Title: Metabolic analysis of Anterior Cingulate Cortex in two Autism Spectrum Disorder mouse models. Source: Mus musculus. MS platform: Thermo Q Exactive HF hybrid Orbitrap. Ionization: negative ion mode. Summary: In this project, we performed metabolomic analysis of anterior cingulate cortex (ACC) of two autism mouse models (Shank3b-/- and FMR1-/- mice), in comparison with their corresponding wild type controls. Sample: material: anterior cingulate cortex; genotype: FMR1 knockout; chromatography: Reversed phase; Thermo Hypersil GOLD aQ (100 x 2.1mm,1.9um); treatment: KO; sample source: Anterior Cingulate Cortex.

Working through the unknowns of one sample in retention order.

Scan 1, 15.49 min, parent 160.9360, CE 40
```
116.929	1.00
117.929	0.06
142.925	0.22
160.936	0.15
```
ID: Reads as inorganic or metal-containing ion. Confidence 0.80.

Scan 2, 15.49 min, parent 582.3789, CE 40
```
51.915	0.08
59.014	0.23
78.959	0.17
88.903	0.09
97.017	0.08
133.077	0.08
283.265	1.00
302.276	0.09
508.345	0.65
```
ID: A weak lead: LPC 18:0, C26H54NO7P, [M+CH3COO]-. Confidence 0.65.
Peak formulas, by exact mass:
  283.265: C18H35O2-
  78.959: O3P-
  59.014: C2H3O2-

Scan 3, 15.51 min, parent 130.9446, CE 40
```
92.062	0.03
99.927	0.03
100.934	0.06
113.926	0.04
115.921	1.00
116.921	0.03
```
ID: Reads as inorganic or metal-containing ion. Confidence 0.80.

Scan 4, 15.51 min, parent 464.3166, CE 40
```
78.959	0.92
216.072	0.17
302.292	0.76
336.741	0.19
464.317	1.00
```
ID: Ion C23H47NO6P-, likely [M-H]- of C23H48NO6P; structure open. Class: Glycerophospholipids. This scan alone may not settle the call. Confidence 0.92.
Peak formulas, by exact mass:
  464.317: precursor
  78.959: O3P-

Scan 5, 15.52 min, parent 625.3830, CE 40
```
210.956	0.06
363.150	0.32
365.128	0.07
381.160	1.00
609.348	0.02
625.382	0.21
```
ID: Tentative formulas, best first: C31H61O8S2- 0.21. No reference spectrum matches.

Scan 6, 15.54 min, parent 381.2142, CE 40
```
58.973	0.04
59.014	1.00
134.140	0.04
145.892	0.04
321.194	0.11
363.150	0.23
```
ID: Mass differences fit C2H4O2 to 321.194. Tentative formulas, best first: C17H33O9- 0.75. If C17H33O9-: main product ions: 321.194 C15H29O7-, 59.014 C2H3O2-. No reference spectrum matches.

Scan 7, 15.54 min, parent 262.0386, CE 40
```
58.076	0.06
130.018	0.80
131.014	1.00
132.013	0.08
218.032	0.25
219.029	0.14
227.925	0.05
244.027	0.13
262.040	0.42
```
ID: Reads as metal adduct ion. Confidence 0.60.

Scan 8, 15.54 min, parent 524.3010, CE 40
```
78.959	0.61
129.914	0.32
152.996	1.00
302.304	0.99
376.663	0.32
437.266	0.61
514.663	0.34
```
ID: Ion formula C24H47NO9P-; adduct and structure open. This scan alone may not settle the call.

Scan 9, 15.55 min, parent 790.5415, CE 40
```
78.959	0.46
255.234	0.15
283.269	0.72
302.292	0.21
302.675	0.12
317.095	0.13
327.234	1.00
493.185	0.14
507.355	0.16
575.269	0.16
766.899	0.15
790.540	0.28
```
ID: Ion formula C45H77NO8P-; adduct and structure open. This scan alone may not settle the call.

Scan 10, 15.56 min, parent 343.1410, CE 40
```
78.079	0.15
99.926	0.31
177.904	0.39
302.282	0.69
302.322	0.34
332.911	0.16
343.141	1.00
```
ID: Reads as metal adduct ion. This scan alone may not settle the call. Confidence 0.75.

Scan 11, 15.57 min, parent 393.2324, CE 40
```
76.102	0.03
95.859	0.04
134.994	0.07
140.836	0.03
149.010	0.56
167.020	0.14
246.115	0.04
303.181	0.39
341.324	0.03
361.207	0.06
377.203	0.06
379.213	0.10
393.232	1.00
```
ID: Mass differences fit CH4O to 361.207. Tentative formulas, best first: C19H37O6S- 0.79. Top candidate: [M-H]- of C19H38O6S. If C19H37O6S-: fragments: 377.203 C18H33O6S-, 361.207 C18H33O5S-, 303.181 C15H27O6-, 149.010 C4H5O6-, 134.994 C3H3O6-. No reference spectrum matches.

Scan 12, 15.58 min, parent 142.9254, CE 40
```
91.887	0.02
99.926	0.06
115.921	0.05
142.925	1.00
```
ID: Ion formula probably C3BrN2-. This scan alone may not settle the call.

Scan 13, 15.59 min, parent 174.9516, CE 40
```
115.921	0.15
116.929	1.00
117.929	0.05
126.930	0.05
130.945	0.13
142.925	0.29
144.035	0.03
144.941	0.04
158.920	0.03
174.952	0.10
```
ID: Reads as inorganic or metal-containing ion. Confidence 0.80.

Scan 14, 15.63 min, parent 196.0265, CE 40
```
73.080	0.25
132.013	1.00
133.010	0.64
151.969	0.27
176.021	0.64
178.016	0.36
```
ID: Mass differences fit H2O to 178.016, HF to 176.021. Formula: undetermined. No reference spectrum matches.

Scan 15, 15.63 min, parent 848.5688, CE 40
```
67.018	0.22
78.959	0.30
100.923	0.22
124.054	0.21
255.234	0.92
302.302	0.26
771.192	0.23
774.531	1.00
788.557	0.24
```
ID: Ion formula probably C44H83NO12P-. Confidence 0.53.
Peak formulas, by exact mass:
  774.531: C41H77NO10P- loss of C3H6O2
  255.234: C16H31O2-
  78.959: O3P-

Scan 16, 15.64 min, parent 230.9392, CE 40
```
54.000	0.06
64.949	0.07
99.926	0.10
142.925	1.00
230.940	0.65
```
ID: Reads as inorganic or metal-containing ion. Confidence 0.65.

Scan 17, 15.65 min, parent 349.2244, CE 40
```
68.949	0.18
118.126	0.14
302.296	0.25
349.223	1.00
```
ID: Ion formula probably C17H33O7-. This scan alone may not settle the call.

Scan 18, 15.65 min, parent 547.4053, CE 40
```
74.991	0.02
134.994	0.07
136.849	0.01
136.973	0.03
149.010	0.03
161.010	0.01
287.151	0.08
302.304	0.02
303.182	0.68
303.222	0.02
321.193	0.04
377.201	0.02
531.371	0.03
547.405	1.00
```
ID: Tentative formulas, best first: C30H59O6S- 0.38. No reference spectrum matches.

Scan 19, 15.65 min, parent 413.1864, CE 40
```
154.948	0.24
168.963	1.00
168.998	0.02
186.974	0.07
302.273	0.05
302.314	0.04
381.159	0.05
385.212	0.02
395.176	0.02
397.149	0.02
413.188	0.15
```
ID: Tentative formulas, best first: C17H33O9S- 0.32. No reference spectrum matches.

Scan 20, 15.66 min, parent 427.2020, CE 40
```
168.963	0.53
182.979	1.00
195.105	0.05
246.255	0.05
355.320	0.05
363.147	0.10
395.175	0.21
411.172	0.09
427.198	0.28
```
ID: Mass differences fit CH4O to 395.175. Tentative formulas, best first: C18H35O9S- 0.24. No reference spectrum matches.

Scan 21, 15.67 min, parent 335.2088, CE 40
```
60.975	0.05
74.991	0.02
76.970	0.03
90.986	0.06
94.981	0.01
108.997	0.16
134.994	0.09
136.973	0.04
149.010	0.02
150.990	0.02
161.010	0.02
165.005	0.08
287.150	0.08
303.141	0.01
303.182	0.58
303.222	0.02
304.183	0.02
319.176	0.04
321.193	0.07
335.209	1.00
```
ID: Mass differences fit CH4O to 303.182. Tentative formulas, best first: C16H31O7- 0.83. Top candidate: [M-H]- of C16H32O7. If C16H31O7-: main product ions: 321.193 C15H29O7-, 319.176 C15H27O7-, 303.182 C15H27O6-, 287.150 C14H23O6-, 165.005 C4H5O7-, 149.010 C4H5O6-, 136.973 C2HO7-, 134.994 C3H3O6-. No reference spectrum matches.

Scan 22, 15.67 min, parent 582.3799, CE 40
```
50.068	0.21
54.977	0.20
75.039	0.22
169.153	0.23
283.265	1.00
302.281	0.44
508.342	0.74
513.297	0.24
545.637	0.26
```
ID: Ion formula C28H57NO9P-; adduct and structure open. This scan alone may not settle the call.
